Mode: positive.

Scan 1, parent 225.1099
#1 81.070	82 C6H9+
#2 93.070	157 C7H9+
#3 99.044	81 C5H7O2+
#4 105.069	100 C8H9+
#5 109.064	142 C7H9O+
#6 115.038	181 C5H7O3+
#7 119.085	171 C9H11+
#8 121.064	134 C8H9O+
#9 123.080	160 C8H11O+
#10 137.059	234 C8H9O2+ (loss of C2H9NaO2)
#11 137.096	155 C9H13O+ (loss of CH5NaO3)
#12 147.080	348 C10H11O+ (loss of H7NaO3)
#13 151.075	186 C9H11O2+ (loss of CH7NaO2)
#14 165.054	233
#15 165.090	683 C10H13O2+ (loss of H5NaO2)
#16 179.106	116
#17 193.049	100
#18 193.085	450
#19 197.079	111
#20 207.100	81
#21 207.136	95
#22 225.109	1000 precursor
Call: Ion formula probably C10H18NaO4+. The call may need more than this one scan. Confidence 0.70. RT = 6.6 min

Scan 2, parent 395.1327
#1 164.070	567
#2 196.097	368
#3 215.105	270 C14H15O2+
#4 229.085	288 C14H13O3+
#5 229.121	299 C15H17O2+
#6 243.100	288 C15H15O3+
#7 257.079	237
#8 257.116	331 C16H17O3+
#9 261.112	237 C15H17O4+
#10 271.097	251
#11 271.129	248
#12 285.111	217 C17H17O4+
#13 289.107	274 C16H17O5+
#14 289.143	230 C17H21O4+
#15 299.127	331 C18H19O4+ (loss of CH4O5)
#16 303.123	267
#17 317.101	298 C17H17O6+ (loss of C2H6O3)
#18 317.137	414 C18H21O5+ (loss of CH2O4)
#19 345.133	263
#20 363.106	261 C18H19O8+ (loss of CH4O)
#21 363.151	486
#22 395.130	1000 precursor
Call: Ion formula probably C19H23O9+. May be an in-source fragment. Confidence 0.63. RT = 6.6 min

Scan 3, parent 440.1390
#1 61.028	126 C2H5O2+
#2 71.013	71 C3H3O2+
#3 85.028	35
#4 103.039	1000 C4H7O3+
#5 113.023	490 C5H5O3+
#6 131.033	295 C5H7O4+
#7 163.059	259 C6H11O5+
#8 243.049	93 C10H11O7+
Call: Likely formula C16H22O13 ([M+NH4]+, ion C16H26NO13+). Confidence 0.89. RT = 6.6 min

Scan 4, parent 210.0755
#1 136.075	34
#2 150.053	36
#3 150.090	134
#4 154.049	1000 C7H8NO3+ (loss of C3H4O)
#5 168.064	33
#6 178.085	164
#7 196.060	450 C9H10NO4+ (loss of CH2)
#8 210.075	451 precursor
Call: Ion formula probably C10H12NO4+. Confidence 0.67. RT = 6.6 min

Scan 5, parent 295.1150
#1 107.085	31 C8H11+
#2 119.085	43 C9H11+
#3 133.101	45 C10H13+
#4 147.080	46 C10H11O+
#5 161.059	33 C10H9O2+
#6 161.095	60 C11H13O+
#7 175.075	70 C11H11O2+
#8 175.111	44 C12H15O+
#9 189.090	87 C12H13O2+
#10 193.085	31 C11H13O3+
#11 203.070	58 C12H11O3+ (loss of CH9NaO3)
#12 203.106	45 C13H15O2+ (loss of H5NaO4)
#13 207.100	44 C12H15O3+ (loss of CH5NaO3)
#14 217.085	69 C13H13O3+ (loss of H7NaO3)
#15 217.121	40
#16 221.078	35 C10H14NaO4+ (loss of C3H6O2)
#17 221.114	31 C11H18NaO3+ (loss of C2H2O3)
#18 231.100	32
#19 235.094	74 C11H16NaO4+ (loss of C2H4O2)
#20 235.131	36
#21 263.088	40 C12H16NaO5+ (loss of CH4O)
#22 295.114	1000 precursor
Call: Ion formula probably C13H20NaO6+. Another ion of the same compound would help confirm this. Confidence 0.88. RT = 6.8 min

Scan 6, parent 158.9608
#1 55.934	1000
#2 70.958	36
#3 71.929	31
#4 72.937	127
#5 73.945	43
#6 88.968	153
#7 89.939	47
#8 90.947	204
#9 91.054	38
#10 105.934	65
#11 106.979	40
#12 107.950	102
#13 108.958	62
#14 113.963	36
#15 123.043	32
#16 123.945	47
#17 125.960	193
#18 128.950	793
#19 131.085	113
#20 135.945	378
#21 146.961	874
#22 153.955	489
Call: Likely inorganic or metal-containing ion. Confidence 0.80. RT = 6.8 min

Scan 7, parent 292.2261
#1 58.065	163 C3H8N+
#2 91.054	560 C7H7+
#3 119.085	17
#4 200.164	294 C11H22NO2+ (loss of C7H8)
#5 232.096	36
#6 232.131	17
#7 242.080	24
#8 260.092	32
#9 260.127	88
#10 260.164	45
#11 274.108	19
#12 292.226	1000 precursor
Call: Likely formula C18H30NO2 ([M]+, ion C18H30NO2+). Likely class: Benzene and substituted derivatives. Confidence 0.88. RT = 6.8 min.
Candidates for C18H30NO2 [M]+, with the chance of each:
- C[N+](C)(CCCCCCCCC(=O)O)Cc1ccccc1 (in silico) (0.13)
- none of these (0.87)

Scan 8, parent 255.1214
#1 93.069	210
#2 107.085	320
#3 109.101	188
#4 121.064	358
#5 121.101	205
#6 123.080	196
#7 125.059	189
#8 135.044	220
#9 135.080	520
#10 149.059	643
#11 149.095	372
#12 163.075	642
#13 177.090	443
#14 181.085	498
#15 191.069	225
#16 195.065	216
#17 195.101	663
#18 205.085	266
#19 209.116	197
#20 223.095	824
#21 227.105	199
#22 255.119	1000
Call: Precursor loses CH4O to 223.095, CH2O2 to 209.116, C2H4O2 to 195.101, C6H10O5 to 93.069. Formula candidates: C13H19O5+ (score 0.74, explains 96%). Under C13H19O5+: fragments: 223.095 C12H15O4+, 209.116 C12H17O3+, 205.085 C12H13O3+, 195.101 C11H15O3+, 195.065 C10H11O4+, 191.069 C11H11O3+, 181.085 C10H13O3+, 177.090 C11H13O2+, 163.075 C10H11O2+, 149.095 C10H13O+, 149.059 C9H9O2+, 135.080 C9H11O+, 135.044 C8H7O2+, 125.059 C7H9O2+, 123.080 C8H11O+, 121.101 C9H13+, 121.064 C8H9O+, 109.101 C8H13+, 107.085 C8H11+, 93.069 C7H9+. RT = 6.8 min

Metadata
Source given for the study: environmental samples
Preparation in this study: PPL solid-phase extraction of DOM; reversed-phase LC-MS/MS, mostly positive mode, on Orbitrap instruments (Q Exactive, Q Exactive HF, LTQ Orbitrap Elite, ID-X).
This injection: extract: PPL solid-phase extraction; method: laboratory 16; material: algae extract 45% in marine DOM
Project: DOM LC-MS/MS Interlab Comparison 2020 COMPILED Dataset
